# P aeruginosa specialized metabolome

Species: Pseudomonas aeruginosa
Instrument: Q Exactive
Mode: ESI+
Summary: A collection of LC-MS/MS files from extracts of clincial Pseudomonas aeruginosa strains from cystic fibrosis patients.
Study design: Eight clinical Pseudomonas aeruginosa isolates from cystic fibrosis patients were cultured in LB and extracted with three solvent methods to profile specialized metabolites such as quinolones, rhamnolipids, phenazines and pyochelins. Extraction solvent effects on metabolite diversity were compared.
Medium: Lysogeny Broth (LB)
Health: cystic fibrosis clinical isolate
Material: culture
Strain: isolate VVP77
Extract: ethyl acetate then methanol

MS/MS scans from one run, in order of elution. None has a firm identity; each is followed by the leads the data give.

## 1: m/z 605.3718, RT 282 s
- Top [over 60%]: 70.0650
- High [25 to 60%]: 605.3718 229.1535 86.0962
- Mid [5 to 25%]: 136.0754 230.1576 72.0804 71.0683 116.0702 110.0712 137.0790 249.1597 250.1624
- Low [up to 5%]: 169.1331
[M+H]+ of C31H49N5O7; a weak lead is CCC(C)C(NC(=O)C(N)Cc1ccc(O)cc1)C(=O)NC(C(=O)N1CCCC1C(=O)NC(CC(C)C)C(=O)O)C(C)C or something close to it. The selected precursor is its M+1 isotope peak. Estimated probability 0.50.

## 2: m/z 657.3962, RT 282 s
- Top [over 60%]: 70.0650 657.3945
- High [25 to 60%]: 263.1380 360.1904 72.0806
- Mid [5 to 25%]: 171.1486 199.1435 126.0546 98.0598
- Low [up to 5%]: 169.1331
[M+H]+ of C34H52N6O7; a weak lead is CC(C)C(N)C(=O)NC(C(=O)NC(C(=O)N1CCCC1C(=O)N1CCCC1C(=O)NC(Cc1ccccc1)C(=O)O)C(C)C)C(C)C or something close to it. Likely class: Polypeptides. Estimated probability 0.68.
Peaks:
657.3945 precursor
360.1904 C19H26N3O4+
263.1380 C14H19N2O3+
199.1435 C10H19N2O2+
171.1486 C9H19N2O+
126.0546 C6H8NO2+
98.0598 C5H8NO+
72.0806 C4H10N+
70.0650 C4H8N+
Candidates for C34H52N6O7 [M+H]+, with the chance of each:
CC(C)C(N)C(=O)NC(C(=O)NC(C(=O)N1CCCC1C(=O)N1CCCC1C(=O)NC(Cc1ccccc1)C(=O)O)C(C)C)C(C)C 68%
not listed 32%

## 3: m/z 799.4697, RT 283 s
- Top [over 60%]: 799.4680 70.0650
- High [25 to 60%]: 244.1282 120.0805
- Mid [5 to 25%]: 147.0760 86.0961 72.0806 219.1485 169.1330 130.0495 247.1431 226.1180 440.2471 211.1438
Tentative composition C40H63N8O9+. Estimated probability 0.70.
Peaks:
799.4680 precursor
247.1431 C14H19N2O2+
244.1282 C10H18N3O4+
226.1180 C10H16N3O3+
219.1485 C13H19N2O+
211.1438 C11H19N2O2+
169.1330 C9H17N2O+
147.0760 C5H11N2O3+
130.0495 C5H8NO3+
120.0805 C8H10N+
86.0961 C5H12N+
72.0806 C4H10N+
70.0650 C4H8N+

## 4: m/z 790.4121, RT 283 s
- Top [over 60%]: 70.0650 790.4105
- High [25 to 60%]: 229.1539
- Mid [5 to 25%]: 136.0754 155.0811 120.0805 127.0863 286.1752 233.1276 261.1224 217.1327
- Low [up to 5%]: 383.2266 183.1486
[M+H]+ of C41H55N7O9; a weak lead is CCC(C)C(NC(=O)C1CCCN1C(=O)CNC(=O)C1CCCN1C(=O)C(Cc1ccccc1)NC(=O)C1CCCN1C(=O)C(N)Cc1ccc(O)cc1)C(=O)O or something close to it. Estimated probability 0.70.
Peaks:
790.4105 precursor
261.1224 C14H17N2O3+
233.1276 C13H17N2O2+
229.1539 C11H21N2O3+
217.1327 C13H17N2O+
155.0811 C7H11N2O2+
136.0754 C8H10NO+
127.0863 C6H11N2O+
120.0805 C8H10N+
70.0650 C4H8N+
Candidates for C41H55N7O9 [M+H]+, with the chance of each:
CCC(C)C(NC(=O)C1CCCN1C(=O)CNC(=O)C1CCCN1C(=O)C(Cc1ccccc1)NC(=O)C1CCCN1C(=O)C(N)Cc1ccc(O)cc1)C(=O)O 70%
CC(C)CC(NC(=O)C1CCCN1C(=O)CNC(=O)C1CCCN1C(=O)C(Cc1ccccc1)NC(=O)C1CCCN1C(=O)C(N)Cc1ccc(O)cc1)C(=O)O (in silico) 3%
not listed 27%

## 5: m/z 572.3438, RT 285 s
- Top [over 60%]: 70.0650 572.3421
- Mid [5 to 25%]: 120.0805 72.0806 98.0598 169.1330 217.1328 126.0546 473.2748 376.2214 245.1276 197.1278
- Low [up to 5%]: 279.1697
[M+H]+ of C30H45N5O6; a weak lead is CC(C)CC(NC(=O)C(Cc1ccccc1)NC(=O)C1CCCN1C(=O)C1CCCN1C(=O)C(N)C(C)C)C(=O)O or something close to it. Likely class: Polypeptides. Estimated probability 0.52.
Peaks:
572.3421 precursor
473.2748 C25H37N4O5+
376.2214 C20H30N3O4+
279.1697 C15H23N2O3+
245.1276 C14H17N2O2+
217.1328 C13H17N2O+
197.1278 C10H17N2O2+
169.1330 C9H17N2O+
126.0546 C6H8NO2+
120.0805 C8H10N+
98.0598 C5H8NO+
72.0806 C4H10N+
70.0650 C4H8N+
Candidates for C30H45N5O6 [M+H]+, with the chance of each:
CC(C)CC(NC(=O)C(Cc1ccccc1)NC(=O)C1CCCN1C(=O)C1CCCN1C(=O)C(N)C(C)C)C(=O)O 24%
CCC(C)C(NC(=O)C(Cc1ccccc1)NC(=O)C1CCCN1C(=O)C1CCCN1C(=O)C(N)C(C)C)C(=O)O (in silico) 6%
not listed 70%

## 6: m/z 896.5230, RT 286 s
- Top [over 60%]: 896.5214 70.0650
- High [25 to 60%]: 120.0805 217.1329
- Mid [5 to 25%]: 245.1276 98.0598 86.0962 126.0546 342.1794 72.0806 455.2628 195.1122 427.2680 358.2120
Ion C45H70N9O10+, likely [M+H]+ of C45H69N9O10; structure open. Likely class: Carboxylic acids and derivatives. Estimated probability 0.76.
Peaks:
896.5214 precursor
358.2120 C20H28N3O3+
245.1276 C14H17N2O2+
217.1329 C13H17N2O+
195.1122 C10H15N2O2+
126.0546 C6H8NO2+
120.0805 C8H10N+
98.0598 C5H8NO+
86.0962 C5H12N+
72.0806 C4H10N+
70.0650 C4H8N+

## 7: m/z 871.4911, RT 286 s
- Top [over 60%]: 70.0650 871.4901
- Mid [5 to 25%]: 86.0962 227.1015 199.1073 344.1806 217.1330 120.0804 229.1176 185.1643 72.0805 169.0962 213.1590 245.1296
Ion C43H67N8O11+, likely [M+H]+ of C43H66N8O11; structure open. Estimated probability 0.85.
Peaks:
871.4901 precursor
245.1296 C14H17N2O2+
229.1176 C10H17N2O4+
227.1015 C10H15N2O4+
217.1330 C13H17N2O+
213.1590 C11H21N2O2+
199.1073 C9H15N2O3+
185.1643 C10H21N2O+
169.0962 C8H13N2O2+
120.0804 C8H10N+
86.0962 C5H12N+
72.0805 C4H10N+
70.0650 C4H8N+

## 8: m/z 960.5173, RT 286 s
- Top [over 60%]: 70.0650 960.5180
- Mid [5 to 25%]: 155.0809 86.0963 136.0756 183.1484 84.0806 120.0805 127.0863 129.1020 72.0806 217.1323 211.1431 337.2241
Ion C49H70N9O11+, likely [M+H]+ of C49H69N9O11; structure open. Likely class: Carboxylic acids and derivatives. This scan alone may not settle the call. Estimated probability 0.79.
Peaks:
960.5180 precursor
337.2241 C17H29N4O3+
217.1323 C13H17N2O+
211.1431 C11H19N2O2+
183.1484 C10H19N2O+
155.0809 C7H11N2O2+
136.0756 C8H10NO+
129.1020 C6H13N2O+
127.0863 C6H11N2O+
120.0805 C8H10N+
86.0963 C5H12N+
84.0806 C5H10N+
72.0806 C4H10N+
70.0650 C4H8N+

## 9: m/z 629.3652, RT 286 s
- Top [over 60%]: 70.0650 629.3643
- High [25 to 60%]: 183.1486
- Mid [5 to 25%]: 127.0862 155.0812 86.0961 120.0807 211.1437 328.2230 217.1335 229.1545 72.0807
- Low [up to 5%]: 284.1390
[M+H]+ of C32H48N6O7; a weak lead is CCC(C)C(NC(=O)C1CCCN1C(=O)C(Cc1ccccc1)NC(=O)C1CCCN1C(=O)CN)C(=O)NC(C(=O)O)C(C)C or something close to it. Likely class: Polypeptides. Estimated probability 0.52.
Peaks:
629.3643 precursor
328.2230 C16H30N3O4+
229.1545 C11H21N2O3+
217.1335 C13H17N2O+
211.1437 C11H19N2O2+
183.1486 C10H19N2O+
155.0812 C7H11N2O2+
127.0862 C6H11N2O+
120.0807 C8H10N+
86.0961 C5H12N+
72.0807 C4H10N+
70.0650 C4H8N+
Candidates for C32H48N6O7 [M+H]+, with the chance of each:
CCC(C)C(NC(=O)C1CCCN1C(=O)C(Cc1ccccc1)NC(=O)C1CCCN1C(=O)CN)C(=O)NC(C(=O)O)C(C)C 44%
CC(C)CC(NC(=O)C1CCCN1C(=O)C(Cc1ccccc1)NC(=O)C1CCCN1C(=O)CN)C(=O)NC(C(=O)O)C(C)C (in silico) 7%
not listed 49%

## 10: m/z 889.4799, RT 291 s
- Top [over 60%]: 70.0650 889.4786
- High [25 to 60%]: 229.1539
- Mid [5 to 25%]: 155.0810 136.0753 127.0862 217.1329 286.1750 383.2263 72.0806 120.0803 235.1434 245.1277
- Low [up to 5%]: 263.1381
[M+H]+ of C46H64N8O10; a weak lead is CCC(C)C(NC(=O)C1CCCN1C(=O)CNC(=O)C1CCCN1C(=O)C(Cc1ccccc1)NC(=O)C1CCCN1C(=O)C(Cc1ccc(O)cc1)NC(=O)C(N)C(C)C)C(=O)O or something close to it. Likely class: Carboxylic acids and derivatives. Estimated probability 0.52.
Peaks:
889.4786 precursor
286.1750 C13H24N3O4+
263.1381 C14H19N2O3+
245.1277 C14H17N2O2+
235.1434 C13H19N2O2+
229.1539 C11H21N2O3+
217.1329 C13H17N2O+
155.0810 C7H11N2O2+
136.0753 C8H10NO+
127.0862 C6H11N2O+
120.0803 C8H10N+
72.0806 C4H10N+
70.0650 C4H8N+
Candidates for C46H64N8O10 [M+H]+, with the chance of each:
CCC(C)C(NC(=O)C1CCCN1C(=O)CNC(=O)C1CCCN1C(=O)C(Cc1ccccc1)NC(=O)C1CCCN1C(=O)C(Cc1ccc(O)cc1)NC(=O)C(N)C(C)C)C(=O)O 23%
CCC(C)C(NC(=O)C1CCCN1C(=O)CNC(=O)C1CCCN1C(=O)C(Cc1ccccc1)NC(=O)C1CCCN1C(=O)C(NC(=O)C(N)Cc1ccc(O)cc1)C(C)C)C(=O)O (in silico) 3%
not listed 74%

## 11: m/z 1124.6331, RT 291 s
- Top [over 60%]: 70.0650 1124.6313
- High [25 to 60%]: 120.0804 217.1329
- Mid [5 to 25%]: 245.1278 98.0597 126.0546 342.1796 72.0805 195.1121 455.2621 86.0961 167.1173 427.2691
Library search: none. No formula scored well. Fragments with one fitting formula: 120.0804 C8H10N+, 86.0961 C5H12N+, 72.0805 C4H10N+, 70.0650 C4H8N+. Commonly read as 120.0804 (phenylalanine immonium), 70.0650 (proline immonium), though other structures fit.

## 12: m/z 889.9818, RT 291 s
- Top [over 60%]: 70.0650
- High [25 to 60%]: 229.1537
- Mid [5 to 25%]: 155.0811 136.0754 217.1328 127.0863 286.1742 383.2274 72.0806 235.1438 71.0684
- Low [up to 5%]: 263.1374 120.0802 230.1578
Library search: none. No formula scored well. Fragments with one fitting formula: 72.0806 C4H10N+, 70.0650 C4H8N+. Commonly read as 70.0650 (proline immonium), though other structures fit.

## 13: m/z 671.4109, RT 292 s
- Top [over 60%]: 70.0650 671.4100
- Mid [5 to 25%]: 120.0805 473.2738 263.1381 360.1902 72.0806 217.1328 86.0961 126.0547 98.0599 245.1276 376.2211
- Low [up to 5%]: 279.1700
[M+H]+ of C35H54N6O7; a weak lead is CC(C)CC(NC(=O)C(Cc1ccccc1)NC(=O)C1CCCN1C(=O)C1CCCN1C(=O)C(NC(=O)C(N)C(C)C)C(C)C)C(=O)O or something close to it. Likely class: Polypeptides. Estimated probability 0.59.
Peaks:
671.4100 precursor
360.1902 C19H26N3O4+
279.1700 C15H23N2O3+
263.1381 C14H19N2O3+
245.1276 C14H17N2O2+
217.1328 C13H17N2O+
126.0547 C6H8NO2+
120.0805 C8H10N+
98.0599 C5H8NO+
86.0961 C5H12N+
72.0806 C4H10N+
70.0650 C4H8N+
Candidates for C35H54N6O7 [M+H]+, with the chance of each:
CC(C)CC(NC(=O)C(Cc1ccccc1)NC(=O)C1CCCN1C(=O)C1CCCN1C(=O)C(NC(=O)C(N)C(C)C)C(C)C)C(=O)O 59%
CCC(C)C(NC(=O)C(Cc1ccccc1)NC(=O)C1CCCN1C(=O)C1CCCN1C(=O)C(NC(=O)C(N)C(C)C)C(C)C)C(=O)O (in silico) 4%
not listed 37%

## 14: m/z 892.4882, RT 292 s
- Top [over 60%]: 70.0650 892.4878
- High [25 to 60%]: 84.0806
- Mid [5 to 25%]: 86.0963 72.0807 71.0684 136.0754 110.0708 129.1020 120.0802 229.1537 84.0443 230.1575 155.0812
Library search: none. No formula scored well. Fragments with one fitting formula: 120.0802 C8H10N+, 110.0708 C5H8N3+, 86.0963 C5H12N+, 84.0806 C5H10N+, 84.0443 C4H6NO+, 72.0807 C4H10N+, 70.0650 C4H8N+. Commonly read as 120.0802 (phenylalanine immonium), 110.0708 (histidine immonium), 86.0963 (leucine or isoleucine immonium), though other structures fit.

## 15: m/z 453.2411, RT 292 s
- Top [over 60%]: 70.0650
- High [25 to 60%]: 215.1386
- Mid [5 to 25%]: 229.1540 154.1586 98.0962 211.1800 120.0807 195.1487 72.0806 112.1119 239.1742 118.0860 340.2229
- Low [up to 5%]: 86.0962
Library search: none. Candidate ion formulas, none certain: C23H37N2O5S+ 0.16. Fragments with one fitting formula: 154.1586 C10H20N+, 120.0807 C8H10N+, 118.0860 C5H12NO2+, 112.1119 C7H14N+, 98.0962 C6H12N+, 72.0806 C4H10N+, 70.0650 C4H8N+. Commonly read as 70.0650 (proline immonium), though other structures fit.

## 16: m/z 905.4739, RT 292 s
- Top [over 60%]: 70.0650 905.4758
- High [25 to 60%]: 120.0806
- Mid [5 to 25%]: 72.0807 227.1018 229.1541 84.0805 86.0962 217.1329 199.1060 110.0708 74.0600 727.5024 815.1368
Ion C46H65N8O11+, likely [M+H]+ of C46H64N8O11; structure open. Estimated probability 0.90.
Peaks:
905.4758 precursor
727.5024 C42H63N8O3+
229.1541 C11H21N2O3+
227.1018 C10H15N2O4+
217.1329 C13H17N2O+
120.0806 C8H10N+
110.0708 C5H8N3+
86.0962 C5H12N+
84.0805 C5H10N+
74.0600 C3H8NO+
72.0807 C4H10N+
70.0650 C4H8N+
Candidates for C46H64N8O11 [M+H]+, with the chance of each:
CC(NC(=O)C(NC(=O)C(N)Cc1ccccc1)C(C)C)C(=O)N1CCCC1C(=O)NC(Cc1ccccc1)C(=O)N1CCCC1C(=O)NC(CCC(=O)O)C(=O)NC(C(=O)O)C(C)C 7%
CC(NC(=O)C(N)C(C)C)C(=O)N1CCCC1C(=O)NC(Cc1ccccc1)C(=O)N1CCCC1C(=O)NC(CCC(=O)O)C(=O)NC(C(=O)NC(Cc1ccccc1)C(=O)O)C(C)C 5%
not listed 88%

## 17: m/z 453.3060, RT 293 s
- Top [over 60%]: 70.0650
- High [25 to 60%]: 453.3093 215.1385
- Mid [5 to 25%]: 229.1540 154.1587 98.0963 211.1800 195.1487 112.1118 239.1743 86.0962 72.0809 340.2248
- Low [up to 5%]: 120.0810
Ion C23H41N4O5+, likely [M+H]+ of C23H40N4O5; structure open. This scan alone may not settle the call. Estimated probability 0.86.
Peaks:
453.3093 precursor
239.1743 C13H23N2O2+
229.1540 C11H21N2O3+
215.1385 C10H19N2O3+
211.1800 C12H23N2O+
195.1487 C11H19N2O+
154.1587 C10H20N+
120.0810 C8H10N+
112.1118 C7H14N+
98.0963 C6H12N+
86.0962 C5H12N+
72.0809 C4H10N+
70.0650 C4H8N+

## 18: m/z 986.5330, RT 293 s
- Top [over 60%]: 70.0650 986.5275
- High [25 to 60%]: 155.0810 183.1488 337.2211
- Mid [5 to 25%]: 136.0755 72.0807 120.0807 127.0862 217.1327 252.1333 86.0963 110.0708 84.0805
[M+H]+ of C51H71N9O11; a weak lead is CCC(C)C(NC(=O)C1CCCN1C(=O)CNC(=O)C1CCCN1C(=O)C(Cc1ccccc1)NC(=O)C1CCCN1C(=O)C(Cc1ccc(O)cc1)NC(=O)C(N)C(C)C)C(=O)N1CCCC1C(=O)O or something close to it. This scan alone may not settle the call. Estimated probability 0.51.
Peaks:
986.5275 precursor
252.1333 C12H18N3O3+
217.1327 C13H17N2O+
183.1488 C10H19N2O+
155.0810 C7H11N2O2+
136.0755 C8H10NO+
127.0862 C6H11N2O+
120.0807 C8H10N+
110.0708 C5H8N3+
86.0963 C5H12N+
84.0805 C5H10N+
72.0807 C4H10N+
70.0650 C4H8N+
Candidates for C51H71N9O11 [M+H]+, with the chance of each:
CCC(C)C(NC(=O)C1CCCN1C(=O)CNC(=O)C1CCCN1C(=O)C(Cc1ccccc1)NC(=O)C1CCCN1C(=O)C(Cc1ccc(O)cc1)NC(=O)C(N)C(C)C)C(=O)N1CCCC1C(=O)O 25%
not listed 75%

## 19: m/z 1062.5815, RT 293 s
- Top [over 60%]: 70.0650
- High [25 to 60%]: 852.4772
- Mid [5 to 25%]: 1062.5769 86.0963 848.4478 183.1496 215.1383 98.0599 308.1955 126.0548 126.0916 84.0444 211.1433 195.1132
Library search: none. No formula scored well. Fragments with one fitting formula: 126.0916 C7H12NO+, 86.0963 C5H12N+, 84.0444 C4H6NO+, 70.0650 C4H8N+. Commonly read as 86.0963 (leucine or isoleucine immonium), 70.0650 (proline immonium), though other structures fit.

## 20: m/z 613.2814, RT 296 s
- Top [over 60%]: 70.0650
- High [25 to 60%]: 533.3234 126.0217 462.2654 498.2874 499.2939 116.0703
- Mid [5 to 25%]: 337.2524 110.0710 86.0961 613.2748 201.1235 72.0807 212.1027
[M+NH4]+ of C26H45NO10S2; a weak lead is 3-Sulfocholyltaurine, CC(CCC(=O)NCCS(=O)(=O)O)C1CCC2C3C(O)CC4CC(OS(=O)(=O)O)CCC4(C)C3CC(O)C12C or something close to it. Likely class: Steroids and steroid derivatives. This scan alone may not settle the call. Estimated probability 0.52.
Peaks:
613.2748 precursor
533.3234 C26H49N2O7S+
499.2939 C23H47O9S+
212.1027 C11H16O4+•
201.1235 C9H17N2O3+
126.0217 C2H8NO3S+
116.0703 C5H10NO2+
86.0961 C5H12N+
72.0807 C4H10N+
70.0650 C4H8N+
Candidates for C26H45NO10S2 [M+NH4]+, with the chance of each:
3-Sulfocholyltaurine, CC(CCC(=O)NCCS(=O)(=O)O)C1CCC2C3C(O)CC4CC(OS(=O)(=O)O)CCC4(C)C3CC(O)C12C 21%
CC(CCC(=O)NCCS(=O)(=O)O)C1CCC2C3C(OS(=O)(=O)O)CC4CC(O)CCC4(C)C3CC(O)C12C 13%
not listed 66%

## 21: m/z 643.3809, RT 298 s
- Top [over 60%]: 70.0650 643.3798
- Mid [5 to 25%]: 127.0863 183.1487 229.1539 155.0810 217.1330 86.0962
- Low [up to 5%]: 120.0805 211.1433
[M+H]+ of C33H50N6O7; a weak lead is CCC(C)C(NC(=O)C1CCCN1C(=O)C(Cc1ccccc1)NC(=O)C1CCCN1C(=O)CN)C(=O)NC(CC(C)C)C(=O)O or something close to it. Likely class: Polypeptides. Estimated probability 0.51.
Peaks:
643.3798 precursor
229.1539 C11H21N2O3+
217.1330 C13H17N2O+
211.1433 C11H19N2O2+
183.1487 C10H19N2O+
155.0810 C7H11N2O2+
127.0863 C6H11N2O+
120.0805 C8H10N+
86.0962 C5H12N+
70.0650 C4H8N+
Candidates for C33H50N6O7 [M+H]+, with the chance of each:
CCC(C)C(NC(=O)C1CCCN1C(=O)C(Cc1ccccc1)NC(=O)C1CCCN1C(=O)CN)C(=O)NC(CC(C)C)C(=O)O 19%
CCC(C)C(NC(=O)C(NC(=O)C1CCCN1C(=O)C(Cc1ccccc1)NC(=O)C1CCCN1C(=O)CN)C(C)CC)C(=O)O 12%
not listed 69%

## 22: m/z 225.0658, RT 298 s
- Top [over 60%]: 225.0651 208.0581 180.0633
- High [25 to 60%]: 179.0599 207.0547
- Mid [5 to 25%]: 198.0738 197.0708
[M+H]+ of C13H8N2O2, probably phenazine-1-carboxylic acid, O=C(O)c1cccc2nc3ccccc3nc12.

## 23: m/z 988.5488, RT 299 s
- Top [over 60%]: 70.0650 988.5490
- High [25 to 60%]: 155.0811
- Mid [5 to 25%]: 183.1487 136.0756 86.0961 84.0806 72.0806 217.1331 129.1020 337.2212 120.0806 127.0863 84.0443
Tentative composition C51H74N9O11+. Estimated probability 0.56.
Peaks:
988.5490 precursor
217.1331 C13H17N2O+
183.1487 C10H19N2O+
155.0811 C7H11N2O2+
136.0756 C8H10NO+
129.1020 C6H13N2O+
127.0863 C6H11N2O+
120.0806 C8H10N+
86.0961 C5H12N+
84.0806 C5H10N+
84.0443 C4H6NO+
72.0806 C4H10N+
70.0650 C4H8N+

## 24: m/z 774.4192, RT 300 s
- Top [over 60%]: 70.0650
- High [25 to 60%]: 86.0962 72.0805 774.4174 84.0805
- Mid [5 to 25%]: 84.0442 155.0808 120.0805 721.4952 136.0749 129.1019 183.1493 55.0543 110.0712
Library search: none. No formula scored well. Fragments with one fitting formula: 120.0805 C8H10N+, 86.0962 C5H12N+, 84.0805 C5H10N+, 84.0442 C4H6NO+, 72.0805 C4H10N+, 70.0650 C4H8N+, 55.0543 C4H7+. Commonly read as 120.0805 (phenylalanine immonium), 86.0962 (leucine or isoleucine immonium), 84.0805 (lysine or pipecolate immonium), though other structures fit.

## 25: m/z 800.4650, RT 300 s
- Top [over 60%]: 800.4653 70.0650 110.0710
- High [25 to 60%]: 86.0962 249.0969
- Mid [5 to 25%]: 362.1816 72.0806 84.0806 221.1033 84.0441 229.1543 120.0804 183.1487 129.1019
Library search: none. No formula scored well. Fragments with one fitting formula: 120.0804 C8H10N+, 86.0962 C5H12N+, 84.0806 C5H10N+, 84.0441 C4H6NO+, 72.0806 C4H10N+, 70.0650 C4H8N+. Commonly read as 120.0804 (phenylalanine immonium), 86.0962 (leucine or isoleucine immonium), 84.0806 (lysine or pipecolate immonium), though other structures fit.

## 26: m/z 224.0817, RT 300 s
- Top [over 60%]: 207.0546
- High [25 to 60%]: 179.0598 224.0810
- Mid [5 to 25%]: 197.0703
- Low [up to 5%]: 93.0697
[M+H]+ of C13H9N3O, probably phenazine-1-carboxamide, NC(=O)c1cccc2nc3ccccc3nc12. Likely class: Diazanaphthalenes. Estimated probability 0.85.
Peaks:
224.0810 precursor
207.0546 C13H7N2O+
197.0703 C12H9N2O+
179.0598 C12H7N2+
Candidates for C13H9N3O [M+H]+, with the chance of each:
phenazine-1-carboxamide, NC(=O)c1cccc2nc3ccccc3nc12 85%
not listed 15%

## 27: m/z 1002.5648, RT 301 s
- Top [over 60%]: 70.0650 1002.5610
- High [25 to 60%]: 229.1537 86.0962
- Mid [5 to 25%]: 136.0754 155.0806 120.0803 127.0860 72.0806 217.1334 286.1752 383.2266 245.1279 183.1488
Tentative composition C52H76N9O11+. Estimated probability 0.78.
Peaks:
1002.5610 precursor
245.1279 C14H17N2O2+
229.1537 C11H21N2O3+
217.1334 C13H17N2O+
183.1488 C10H19N2O+
155.0806 C7H11N2O2+
136.0754 C8H10NO+
127.0860 C6H11N2O+
120.0803 C8H10N+
86.0962 C5H12N+
72.0806 C4H10N+
70.0650 C4H8N+

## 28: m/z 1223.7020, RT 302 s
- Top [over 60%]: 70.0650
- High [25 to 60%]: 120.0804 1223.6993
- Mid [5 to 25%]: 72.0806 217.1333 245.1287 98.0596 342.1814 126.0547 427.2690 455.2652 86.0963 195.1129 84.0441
Tentative composition C60H95N12O15+. Estimated probability 0.53.
Peaks:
1223.6993 precursor
342.1814 C19H24N3O3+
245.1287 C14H17N2O2+
217.1333 C13H17N2O+
195.1129 C10H15N2O2+
126.0547 C6H8NO2+
120.0804 C8H10N+
98.0596 C5H8NO+
86.0963 C5H12N+
84.0441 C4H6NO+
72.0806 C4H10N+
70.0650 C4H8N+

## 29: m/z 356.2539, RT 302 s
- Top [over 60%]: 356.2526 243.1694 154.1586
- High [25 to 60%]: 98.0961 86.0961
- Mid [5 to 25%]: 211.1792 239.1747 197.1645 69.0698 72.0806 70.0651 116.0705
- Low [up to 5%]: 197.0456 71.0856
Ion C18H34N3O4+, likely [M+H]+ of C18H33N3O4; structure open. Likely class: Carboxylic acids and derivatives. Estimated probability 0.80.
Peaks:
356.2526 precursor
243.1694 C12H23N2O3+
239.1747 C13H23N2O2+
211.1792 C12H23N2O+
197.1645 C11H21N2O+
154.1586 C10H20N+
116.0705 C5H10NO2+
98.0961 C6H12N+
86.0961 C5H12N+
72.0806 C4H10N+
71.0856 C5H11+
70.0651 C4H8N+
69.0698 C5H9+
